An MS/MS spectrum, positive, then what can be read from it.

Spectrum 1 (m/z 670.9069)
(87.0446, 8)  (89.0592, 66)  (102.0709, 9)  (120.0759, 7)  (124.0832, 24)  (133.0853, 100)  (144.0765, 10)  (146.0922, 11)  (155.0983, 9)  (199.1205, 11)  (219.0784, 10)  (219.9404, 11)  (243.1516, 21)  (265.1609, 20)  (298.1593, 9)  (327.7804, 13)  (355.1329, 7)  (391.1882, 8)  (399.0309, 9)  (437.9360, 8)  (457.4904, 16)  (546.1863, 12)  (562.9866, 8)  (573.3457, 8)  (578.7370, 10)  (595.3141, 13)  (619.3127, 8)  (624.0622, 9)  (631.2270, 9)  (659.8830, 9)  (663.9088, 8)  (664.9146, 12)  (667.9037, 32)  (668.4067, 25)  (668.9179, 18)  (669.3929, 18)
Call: Low-mass fragments fit 89.0592 C4H9O2+, 87.0446 C4H7O2+. Possible markers: 89.0592 (polyethylene glycol unit). RT 3.7 min.

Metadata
Sample origin: Homo sapiens
Acquired on: maXis impact HD
Study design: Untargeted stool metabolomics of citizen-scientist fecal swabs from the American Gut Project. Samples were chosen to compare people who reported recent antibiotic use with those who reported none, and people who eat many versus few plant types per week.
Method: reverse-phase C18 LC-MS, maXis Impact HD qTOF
Material: stool (fecal swab)
Extract: 90% ethanol-water
Study: American Gut Phase 1 - Metabolomics
Tags: human, stool, fecal, metabolome
